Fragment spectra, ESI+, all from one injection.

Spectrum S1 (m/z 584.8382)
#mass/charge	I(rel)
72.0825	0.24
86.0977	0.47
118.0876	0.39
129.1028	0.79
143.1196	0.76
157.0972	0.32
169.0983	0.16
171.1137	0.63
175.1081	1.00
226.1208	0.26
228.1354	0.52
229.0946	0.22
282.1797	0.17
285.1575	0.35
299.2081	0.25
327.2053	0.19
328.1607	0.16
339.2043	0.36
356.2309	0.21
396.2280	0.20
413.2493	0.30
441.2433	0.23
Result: By mass alone: 143.1196 C7H15N2O+, 118.0876 C5H12NO2+, 86.0977 C5H12N+. No formula scored well. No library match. RT = 4.1 min

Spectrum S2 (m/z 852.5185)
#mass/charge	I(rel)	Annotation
155.0834	0.16	C7H11N2O2+
173.0928	0.13	C7H13N2O3+
189.0888	0.12
217.1198	0.79
226.1568	0.14	C11H20N3O2+
254.1514	0.47	C12H20N3O3+
270.1828	0.40	C13H24N3O3+
271.1810	0.09	C17H23N2O+
339.2392	0.16
355.2684	0.09	C13H35N6O5+
367.2343	0.29
383.2656	0.17
424.2536	0.19
470.2622	0.87
471.2658	0.21
523.3275	0.53
524.3245	0.09
537.3401	0.17
608.4135	0.20
636.4070	1.00
637.4092	0.36
852.5178	0.62	C40H70N9O11+ precursor
Result: [M+H]+ of C40H69N9O11; a weak lead is CC(C)CC(NC(=O)C(NC(=O)C1CCCN1C(=O)C(C)NC(=O)C(NC(=O)CNC(=O)C1CCCN1C(=O)C(N)C(C)C)C(C)C)C(C)O)C(=O)NC(C(=O)O)C(C)C or something close to it. (p = 0.51). RT = 3.8 min

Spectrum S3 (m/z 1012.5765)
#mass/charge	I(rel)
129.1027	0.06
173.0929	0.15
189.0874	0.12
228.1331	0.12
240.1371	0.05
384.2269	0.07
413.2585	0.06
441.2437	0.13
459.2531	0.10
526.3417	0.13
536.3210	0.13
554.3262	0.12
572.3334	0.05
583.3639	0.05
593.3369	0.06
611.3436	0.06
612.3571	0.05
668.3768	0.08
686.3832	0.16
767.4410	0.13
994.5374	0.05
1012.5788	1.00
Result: By mass alone: 173.0929 C7H13N2O3+. No formula scored well. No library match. RT = 4.0 min

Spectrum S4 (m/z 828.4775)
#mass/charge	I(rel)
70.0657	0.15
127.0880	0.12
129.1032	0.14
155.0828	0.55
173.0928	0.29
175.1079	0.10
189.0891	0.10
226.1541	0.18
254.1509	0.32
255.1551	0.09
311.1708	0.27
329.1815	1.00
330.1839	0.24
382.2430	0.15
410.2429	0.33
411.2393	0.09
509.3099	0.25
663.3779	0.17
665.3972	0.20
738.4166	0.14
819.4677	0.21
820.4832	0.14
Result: By mass alone: 173.0928 C7H13N2O3+, 129.1032 C6H13N2O+, 127.0880 C6H11N2O+, 70.0657 C4H8N+. No formula scored well. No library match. RT = 4.1 min

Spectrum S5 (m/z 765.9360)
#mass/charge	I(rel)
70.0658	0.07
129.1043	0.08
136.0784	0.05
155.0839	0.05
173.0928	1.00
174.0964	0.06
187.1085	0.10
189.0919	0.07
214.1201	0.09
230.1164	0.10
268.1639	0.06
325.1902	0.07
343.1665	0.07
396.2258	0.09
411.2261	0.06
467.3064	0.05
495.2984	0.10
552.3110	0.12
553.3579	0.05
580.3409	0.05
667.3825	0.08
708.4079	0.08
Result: By mass alone: 173.0928 C7H13N2O3+, 70.0658 C4H8N+. No formula scored well. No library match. RT = 4.1 min

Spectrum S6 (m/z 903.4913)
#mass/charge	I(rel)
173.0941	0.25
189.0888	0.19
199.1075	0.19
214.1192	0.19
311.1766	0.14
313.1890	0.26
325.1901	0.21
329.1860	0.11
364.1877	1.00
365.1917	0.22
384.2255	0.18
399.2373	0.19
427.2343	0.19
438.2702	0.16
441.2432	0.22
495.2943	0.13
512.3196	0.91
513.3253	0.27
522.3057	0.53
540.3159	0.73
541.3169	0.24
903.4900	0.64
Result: No formula scored well. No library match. RT = 3.9 min

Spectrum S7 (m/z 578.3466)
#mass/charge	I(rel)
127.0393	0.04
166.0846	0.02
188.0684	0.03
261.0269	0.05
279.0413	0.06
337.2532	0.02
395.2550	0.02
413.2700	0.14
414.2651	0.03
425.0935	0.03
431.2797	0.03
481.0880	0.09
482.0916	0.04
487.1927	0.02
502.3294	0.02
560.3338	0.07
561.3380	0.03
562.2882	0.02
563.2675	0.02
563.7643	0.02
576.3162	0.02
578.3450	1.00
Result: [M+Na]+ of C33H49NO6; probably Phe-CA, CC(CCC(=O)NC(Cc1ccccc1)C(=O)O)C1CCC2C3C(O)CC4CC(O)CCC4(C)C3CC(O)C12C or a near isomer. RT = 5.7 min

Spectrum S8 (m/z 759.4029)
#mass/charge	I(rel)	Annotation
127.0871	0.05	C6H11N2O+
155.0827	0.16	C7H11N2O2+
171.0779	0.29	C7H11N2O3+
188.1041	0.07	C7H14N3O3+
242.1508	0.17	C11H20N3O3+
263.1389	0.39
264.1433	0.06
270.1465	0.20
299.1746	0.06
320.1609	0.35
321.1634	0.05
327.1666	0.24
328.1674	0.04
412.2571	0.07
440.2507	0.13
469.2780	0.06
497.2717	0.05
571.2896	0.07
589.2980	1.00
590.3015	0.39
591.3025	0.08
759.4000	0.13	C36H55N8O10+ precursor
Result: Ion C36H55N8O10+, likely [M+H]+ of C36H54N8O10; structure open. (p = 0.80). RT = 3.8 min

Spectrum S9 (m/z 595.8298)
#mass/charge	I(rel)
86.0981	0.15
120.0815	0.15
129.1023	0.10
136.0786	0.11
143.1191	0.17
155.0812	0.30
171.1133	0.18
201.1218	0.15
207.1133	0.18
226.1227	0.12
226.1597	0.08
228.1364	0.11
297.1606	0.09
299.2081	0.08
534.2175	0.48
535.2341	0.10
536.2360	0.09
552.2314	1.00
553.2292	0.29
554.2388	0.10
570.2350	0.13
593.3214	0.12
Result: By mass alone: 143.1191 C7H15N2O+, 120.0815 C8H10N+. No formula scored well. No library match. RT = 4.1 min

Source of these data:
Organism or sample type: Acinonyx jubatus
Instrument: maXis
Study design: Fecal metabolomes of captive cheetahs were profiled during a planned diet change, as part of a study of cheetah liver necrosis syndrome.
Method: C18 UHPLC, maXis Q-TOF, positive mode
Extract: 50% methanol
Material: feces
Treatment: diet transition phase 3
Project: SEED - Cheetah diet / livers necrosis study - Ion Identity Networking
Tags: cheetah, liver, diet, food, fecal
